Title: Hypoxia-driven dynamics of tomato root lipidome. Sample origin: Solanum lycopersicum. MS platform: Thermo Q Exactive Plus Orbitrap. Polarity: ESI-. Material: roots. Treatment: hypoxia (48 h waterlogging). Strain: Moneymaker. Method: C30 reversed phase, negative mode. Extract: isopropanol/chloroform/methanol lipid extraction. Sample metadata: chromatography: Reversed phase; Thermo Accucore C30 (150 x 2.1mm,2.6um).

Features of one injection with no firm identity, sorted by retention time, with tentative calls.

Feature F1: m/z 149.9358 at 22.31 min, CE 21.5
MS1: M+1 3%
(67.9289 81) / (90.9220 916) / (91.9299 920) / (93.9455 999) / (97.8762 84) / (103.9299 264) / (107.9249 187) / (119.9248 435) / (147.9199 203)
Reads as inorganic or metal-containing ion. (p = 0.80)

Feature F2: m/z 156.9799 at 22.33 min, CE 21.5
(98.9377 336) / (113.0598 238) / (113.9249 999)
Reads as inorganic or metal-containing ion. (p = 0.80)

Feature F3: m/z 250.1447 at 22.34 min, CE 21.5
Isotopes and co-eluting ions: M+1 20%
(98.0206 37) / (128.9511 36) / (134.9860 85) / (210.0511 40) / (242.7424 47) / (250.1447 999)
Reads as inorganic or metal-containing ion. This scan alone may not settle the call. (p = 0.78)

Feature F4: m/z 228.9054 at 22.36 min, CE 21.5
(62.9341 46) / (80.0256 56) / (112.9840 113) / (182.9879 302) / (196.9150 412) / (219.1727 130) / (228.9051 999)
Reads as inorganic or metal-containing ion. (p = 0.80)

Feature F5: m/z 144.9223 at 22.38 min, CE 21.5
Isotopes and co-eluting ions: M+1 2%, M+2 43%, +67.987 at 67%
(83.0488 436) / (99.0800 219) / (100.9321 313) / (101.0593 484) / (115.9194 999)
Reads as inorganic or metal-containing ion. (p = 0.80)

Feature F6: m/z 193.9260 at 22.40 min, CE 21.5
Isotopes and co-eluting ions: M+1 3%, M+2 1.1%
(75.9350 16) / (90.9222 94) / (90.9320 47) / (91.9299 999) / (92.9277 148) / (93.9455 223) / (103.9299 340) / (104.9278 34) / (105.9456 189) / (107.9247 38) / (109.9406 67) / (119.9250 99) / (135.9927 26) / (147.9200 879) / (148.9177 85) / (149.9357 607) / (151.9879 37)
Reads as inorganic or metal-containing ion. (p = 0.80)

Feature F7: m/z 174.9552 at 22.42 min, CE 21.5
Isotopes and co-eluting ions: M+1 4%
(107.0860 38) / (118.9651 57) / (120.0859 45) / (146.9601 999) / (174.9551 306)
Reads as inorganic or metal-containing ion. (p = 0.65)

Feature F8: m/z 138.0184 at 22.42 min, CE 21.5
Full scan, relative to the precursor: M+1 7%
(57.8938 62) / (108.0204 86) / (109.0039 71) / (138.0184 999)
Reads as inorganic or metal-containing ion. This scan alone may not settle the call. (p = 0.78)

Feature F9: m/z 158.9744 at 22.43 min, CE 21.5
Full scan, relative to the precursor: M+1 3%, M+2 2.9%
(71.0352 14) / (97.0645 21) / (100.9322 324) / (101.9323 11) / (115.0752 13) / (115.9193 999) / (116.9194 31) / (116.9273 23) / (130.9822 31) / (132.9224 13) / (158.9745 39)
Reads as inorganic or metal-containing ion. (p = 0.80)

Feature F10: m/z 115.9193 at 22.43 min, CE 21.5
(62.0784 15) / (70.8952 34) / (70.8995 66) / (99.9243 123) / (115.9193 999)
Reads as inorganic or metal-containing ion. This scan alone may not settle the call. (p = 0.78)

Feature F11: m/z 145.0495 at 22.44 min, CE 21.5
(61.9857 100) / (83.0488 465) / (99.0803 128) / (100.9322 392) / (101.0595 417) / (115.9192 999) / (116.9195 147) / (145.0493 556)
Reads as inorganic or metal-containing ion. This scan alone may not settle the call. (p = 0.78) The spectrum may be mixed.

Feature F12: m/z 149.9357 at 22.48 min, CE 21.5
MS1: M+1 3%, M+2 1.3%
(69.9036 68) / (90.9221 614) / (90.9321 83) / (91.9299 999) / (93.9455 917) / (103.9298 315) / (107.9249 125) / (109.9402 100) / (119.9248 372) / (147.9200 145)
Reads as inorganic or metal-containing ion. (p = 0.80)

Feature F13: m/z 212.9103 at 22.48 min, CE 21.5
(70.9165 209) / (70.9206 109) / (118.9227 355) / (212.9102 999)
Reads as inorganic or metal-containing ion. (p = 0.80)

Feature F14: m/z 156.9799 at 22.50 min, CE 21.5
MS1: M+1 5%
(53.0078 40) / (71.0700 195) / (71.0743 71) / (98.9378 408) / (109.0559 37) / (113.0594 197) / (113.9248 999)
Reads as inorganic or metal-containing ion. (p = 0.80)

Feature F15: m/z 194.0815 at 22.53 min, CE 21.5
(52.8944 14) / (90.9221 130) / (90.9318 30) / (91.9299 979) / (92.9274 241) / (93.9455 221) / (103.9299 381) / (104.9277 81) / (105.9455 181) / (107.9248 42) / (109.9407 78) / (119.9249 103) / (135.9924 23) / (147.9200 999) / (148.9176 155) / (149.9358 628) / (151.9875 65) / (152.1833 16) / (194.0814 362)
Reads as inorganic or metal-containing ion. (p = 0.80) The spectrum may be mixed.
